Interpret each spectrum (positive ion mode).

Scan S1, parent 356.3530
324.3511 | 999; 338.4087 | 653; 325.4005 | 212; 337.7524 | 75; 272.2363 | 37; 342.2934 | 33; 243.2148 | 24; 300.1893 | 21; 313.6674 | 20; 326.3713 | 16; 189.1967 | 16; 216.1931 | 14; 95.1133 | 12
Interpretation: Ion formula probably C22H46NO2+. Much of the strong signal is not assigned to this ion. Observed at 10.9 min.

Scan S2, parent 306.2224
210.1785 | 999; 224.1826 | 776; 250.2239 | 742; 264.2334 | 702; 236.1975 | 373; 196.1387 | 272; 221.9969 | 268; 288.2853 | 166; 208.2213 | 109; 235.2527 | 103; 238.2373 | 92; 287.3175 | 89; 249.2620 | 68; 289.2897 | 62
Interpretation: The ion is C22H28N+. A better scan would help confirm this. Much of the strong signal is not assigned to this ion. Observed at 10.9 min.

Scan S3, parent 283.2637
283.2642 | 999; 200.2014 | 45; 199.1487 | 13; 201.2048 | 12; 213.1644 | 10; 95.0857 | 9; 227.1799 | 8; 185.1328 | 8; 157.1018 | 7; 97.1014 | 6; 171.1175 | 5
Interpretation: Ion formula probably C18H35O2+. A better scan would help confirm this. Observed at 10.9 min.

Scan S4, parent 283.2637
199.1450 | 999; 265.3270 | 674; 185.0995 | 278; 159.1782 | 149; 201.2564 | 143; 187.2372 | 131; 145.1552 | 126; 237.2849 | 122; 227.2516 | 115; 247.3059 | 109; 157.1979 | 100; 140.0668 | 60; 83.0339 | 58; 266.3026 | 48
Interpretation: Ion formula probably C18H35O2+. A better scan would help confirm this. Much of the strong signal is not assigned to this ion. Observed at 10.9 min.

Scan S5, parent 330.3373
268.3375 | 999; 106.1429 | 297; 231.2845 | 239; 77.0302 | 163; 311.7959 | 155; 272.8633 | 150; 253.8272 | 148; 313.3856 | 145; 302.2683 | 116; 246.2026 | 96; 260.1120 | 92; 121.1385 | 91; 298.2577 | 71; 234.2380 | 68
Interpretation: Ion formula probably C20H44NO2+. Much of the strong signal is not assigned to this ion. Observed at 11.0 min.

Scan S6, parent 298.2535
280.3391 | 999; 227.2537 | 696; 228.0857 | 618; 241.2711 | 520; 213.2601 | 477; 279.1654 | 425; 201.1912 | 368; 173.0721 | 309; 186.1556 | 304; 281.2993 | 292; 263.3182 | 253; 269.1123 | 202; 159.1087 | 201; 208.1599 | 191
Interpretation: Ion formula probably C21H32N+. A better scan would help confirm this. Much of the strong signal is not assigned to this ion. Observed at 11.0 min.

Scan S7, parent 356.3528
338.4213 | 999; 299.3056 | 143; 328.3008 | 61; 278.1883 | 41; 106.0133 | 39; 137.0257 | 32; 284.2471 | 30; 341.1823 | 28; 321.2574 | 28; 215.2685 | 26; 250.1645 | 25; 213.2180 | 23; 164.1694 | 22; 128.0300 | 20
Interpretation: Ion formula probably C22H46NO2+. Much of the strong signal is not assigned to this ion. Observed at 11.0 min.

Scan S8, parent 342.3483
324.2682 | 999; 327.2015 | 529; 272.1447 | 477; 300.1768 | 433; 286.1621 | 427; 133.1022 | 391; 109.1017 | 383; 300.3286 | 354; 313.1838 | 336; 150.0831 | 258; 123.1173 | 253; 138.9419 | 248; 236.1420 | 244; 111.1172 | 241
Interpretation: Fragments with one fitting formula: 123.1173 C9H15+, 111.1172 C8H15+, 109.1017 C8H13+. Observed at 11.1 min.

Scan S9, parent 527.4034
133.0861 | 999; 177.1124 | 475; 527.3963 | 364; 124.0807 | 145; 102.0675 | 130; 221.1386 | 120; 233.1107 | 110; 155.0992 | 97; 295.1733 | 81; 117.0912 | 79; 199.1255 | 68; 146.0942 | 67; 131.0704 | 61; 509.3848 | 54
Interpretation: Fragments with one fitting formula: 133.0861 C6H13O3+, 131.0704 C6H11O3+, 117.0912 C6H13O2+. Often a marker: 133.0861 (polyethylene glycol unit); isomers are possible. Observed at 11.1 min.

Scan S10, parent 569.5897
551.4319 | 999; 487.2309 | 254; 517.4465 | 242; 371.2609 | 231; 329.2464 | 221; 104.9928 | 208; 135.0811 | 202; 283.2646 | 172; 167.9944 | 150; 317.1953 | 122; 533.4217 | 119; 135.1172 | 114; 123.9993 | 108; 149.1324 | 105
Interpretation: Fragments with one fitting formula: 149.1324 C11H17+, 135.1172 C10H15+, 135.0811 C9H11O+. Observed at 11.1 min.

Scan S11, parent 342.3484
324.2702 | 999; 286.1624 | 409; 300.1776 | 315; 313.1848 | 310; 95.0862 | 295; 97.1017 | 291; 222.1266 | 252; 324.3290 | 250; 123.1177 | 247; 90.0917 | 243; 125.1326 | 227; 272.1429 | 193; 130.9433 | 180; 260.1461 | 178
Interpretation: Fragments with one fitting formula: 125.1326 C9H17+, 97.1017 C7H13+, 95.0862 C7H11+, 90.0917 C4H12NO+. Observed at 11.2 min.

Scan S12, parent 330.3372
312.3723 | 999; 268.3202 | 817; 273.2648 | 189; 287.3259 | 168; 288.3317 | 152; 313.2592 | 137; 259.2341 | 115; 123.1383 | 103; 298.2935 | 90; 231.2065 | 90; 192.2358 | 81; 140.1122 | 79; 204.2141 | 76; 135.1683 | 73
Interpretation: Ion formula probably C20H44NO2+. Much of the strong signal is not assigned to this ion. Observed at 11.3 min.

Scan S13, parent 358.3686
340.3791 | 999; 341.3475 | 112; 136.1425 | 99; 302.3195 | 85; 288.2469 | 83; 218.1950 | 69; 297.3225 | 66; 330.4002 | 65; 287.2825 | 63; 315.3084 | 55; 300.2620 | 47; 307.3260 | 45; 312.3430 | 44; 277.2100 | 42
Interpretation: Ion formula probably C22H48NO2+. Much of the strong signal is not assigned to this ion. Observed at 11.3 min.

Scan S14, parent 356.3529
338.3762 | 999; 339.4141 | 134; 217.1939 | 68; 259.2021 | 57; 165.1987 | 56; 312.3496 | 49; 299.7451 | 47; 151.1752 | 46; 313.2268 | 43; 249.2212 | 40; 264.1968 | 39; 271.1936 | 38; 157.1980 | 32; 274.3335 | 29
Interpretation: Ion formula probably C22H46NO2+. Much of the strong signal is not assigned to this ion. Observed at 11.3 min.

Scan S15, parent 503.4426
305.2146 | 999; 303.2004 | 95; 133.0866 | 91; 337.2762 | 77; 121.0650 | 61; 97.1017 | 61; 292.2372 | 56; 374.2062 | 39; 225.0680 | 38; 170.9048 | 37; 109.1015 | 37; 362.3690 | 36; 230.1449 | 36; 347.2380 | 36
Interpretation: Fragments with one fitting formula: 133.0866 C6H13O3+, 121.0650 C8H9O+, 97.1017 C7H13+. Observed at 11.3 min.

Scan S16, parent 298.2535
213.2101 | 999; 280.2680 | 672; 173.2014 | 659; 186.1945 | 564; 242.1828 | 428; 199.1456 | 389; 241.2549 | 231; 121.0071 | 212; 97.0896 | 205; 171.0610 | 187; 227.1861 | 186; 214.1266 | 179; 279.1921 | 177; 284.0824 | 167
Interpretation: The ion is C21H32N+. A better scan would help confirm this. Much of the strong signal is not assigned to this ion. Observed at 11.4 min.

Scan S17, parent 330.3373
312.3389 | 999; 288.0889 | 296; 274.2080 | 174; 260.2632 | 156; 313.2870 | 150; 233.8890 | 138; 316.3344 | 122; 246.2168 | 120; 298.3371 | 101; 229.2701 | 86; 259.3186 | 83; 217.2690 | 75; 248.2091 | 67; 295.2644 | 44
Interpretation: Ion formula probably C20H44NO2+. Much of the strong signal is not assigned to this ion. Observed at 11.4 min.

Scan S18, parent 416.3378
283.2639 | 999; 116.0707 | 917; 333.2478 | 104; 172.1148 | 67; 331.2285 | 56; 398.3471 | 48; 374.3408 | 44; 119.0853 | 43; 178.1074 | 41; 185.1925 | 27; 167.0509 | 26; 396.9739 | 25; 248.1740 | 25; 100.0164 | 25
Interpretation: Likely formula C23H45NO5 ([M+H]+, ion C23H46NO5+). Observed at 11.4 min.
Peak assignments: m/z 116.0707 C5H10NO2+ | m/z 119.0853 C9H11+ | m/z 178.1074 C7H16NO4+ | m/z 283.2639 C18H35O2+

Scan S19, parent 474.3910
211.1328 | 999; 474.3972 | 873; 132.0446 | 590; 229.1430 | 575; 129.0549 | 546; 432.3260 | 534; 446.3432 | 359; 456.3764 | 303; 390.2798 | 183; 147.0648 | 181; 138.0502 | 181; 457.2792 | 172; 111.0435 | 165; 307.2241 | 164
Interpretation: Fragments with one fitting formula: 129.0549 C6H9O3+. Observed at 11.4 min.

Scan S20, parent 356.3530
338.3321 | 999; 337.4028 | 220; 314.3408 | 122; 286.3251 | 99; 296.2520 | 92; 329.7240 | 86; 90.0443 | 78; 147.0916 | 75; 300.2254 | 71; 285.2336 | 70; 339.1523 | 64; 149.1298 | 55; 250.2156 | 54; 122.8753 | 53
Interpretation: Ion formula probably C22H46NO2+. Much of the strong signal is not assigned to this ion. Observed at 11.5 min.

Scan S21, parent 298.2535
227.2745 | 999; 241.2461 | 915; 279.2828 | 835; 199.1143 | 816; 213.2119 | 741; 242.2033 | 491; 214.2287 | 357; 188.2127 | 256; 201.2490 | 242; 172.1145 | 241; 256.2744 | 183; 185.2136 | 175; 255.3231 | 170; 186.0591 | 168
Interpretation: Ion formula probably C21H32N+. A better scan would help confirm this. Much of the strong signal is not assigned to this ion. Observed at 11.5 min.

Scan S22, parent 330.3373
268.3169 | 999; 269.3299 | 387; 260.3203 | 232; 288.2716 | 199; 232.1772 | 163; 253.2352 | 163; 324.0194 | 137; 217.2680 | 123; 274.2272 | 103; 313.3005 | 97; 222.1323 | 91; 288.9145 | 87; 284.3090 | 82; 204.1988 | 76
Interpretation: Ion formula probably C20H44NO2+. Much of the strong signal is not assigned to this ion. Observed at 11.6 min.

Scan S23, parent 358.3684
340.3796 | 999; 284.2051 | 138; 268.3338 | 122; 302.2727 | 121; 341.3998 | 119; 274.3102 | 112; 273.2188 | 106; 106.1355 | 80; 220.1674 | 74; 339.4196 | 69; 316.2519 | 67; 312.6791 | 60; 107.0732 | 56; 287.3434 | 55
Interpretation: Ion formula probably C22H48NO2+. Much of the strong signal is not assigned to this ion. Observed at 11.6 min.

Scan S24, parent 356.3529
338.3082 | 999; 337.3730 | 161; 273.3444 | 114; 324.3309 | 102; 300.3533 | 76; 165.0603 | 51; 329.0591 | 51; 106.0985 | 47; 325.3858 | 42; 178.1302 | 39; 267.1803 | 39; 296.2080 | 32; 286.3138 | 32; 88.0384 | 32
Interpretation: Ion formula probably C22H46NO2+. Much of the strong signal is not assigned to this ion. Observed at 11.6 min.

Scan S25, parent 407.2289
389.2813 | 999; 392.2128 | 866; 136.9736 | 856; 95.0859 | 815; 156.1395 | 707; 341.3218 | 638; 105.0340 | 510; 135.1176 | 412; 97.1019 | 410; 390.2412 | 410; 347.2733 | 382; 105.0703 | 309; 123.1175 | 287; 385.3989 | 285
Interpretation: Ion formula probably C20H39O4S2+. A better scan would help confirm this. Observed at 11.6 min.

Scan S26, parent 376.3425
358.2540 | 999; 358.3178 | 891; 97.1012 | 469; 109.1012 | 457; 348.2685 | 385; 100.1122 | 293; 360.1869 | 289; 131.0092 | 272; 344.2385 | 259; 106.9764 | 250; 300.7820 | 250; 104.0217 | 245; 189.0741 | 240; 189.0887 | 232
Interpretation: The ion is C21H46NO4+. A better scan would help confirm this. Observed at 11.7 min.

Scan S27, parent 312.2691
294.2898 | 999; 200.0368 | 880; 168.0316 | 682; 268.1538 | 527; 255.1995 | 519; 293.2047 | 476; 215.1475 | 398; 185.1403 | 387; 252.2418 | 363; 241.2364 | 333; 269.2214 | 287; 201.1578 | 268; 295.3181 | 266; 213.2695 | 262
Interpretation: Unknown. Observed at 11.7 min.

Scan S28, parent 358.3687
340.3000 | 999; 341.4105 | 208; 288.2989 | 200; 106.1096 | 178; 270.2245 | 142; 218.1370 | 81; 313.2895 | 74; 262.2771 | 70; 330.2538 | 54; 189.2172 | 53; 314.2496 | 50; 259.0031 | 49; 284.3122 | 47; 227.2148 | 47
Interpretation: Ion formula probably C22H48NO2+. Much of the strong signal is not assigned to this ion. Observed at 11.8 min.

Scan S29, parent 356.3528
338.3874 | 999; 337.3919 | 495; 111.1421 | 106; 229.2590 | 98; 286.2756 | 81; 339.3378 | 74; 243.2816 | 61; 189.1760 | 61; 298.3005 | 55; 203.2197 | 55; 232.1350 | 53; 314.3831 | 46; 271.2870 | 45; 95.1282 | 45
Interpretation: Ion formula probably C22H46NO2+. Much of the strong signal is not assigned to this ion. Observed at 11.8 min.

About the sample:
Sample origin: Homo sapiens
MS platform: LTQ Orbitrap Velos
Strain: HEK293T
Material: cells
Treatment: viral protein NSP5 C145A mutant plasmid
Time: 48 h
Dataset: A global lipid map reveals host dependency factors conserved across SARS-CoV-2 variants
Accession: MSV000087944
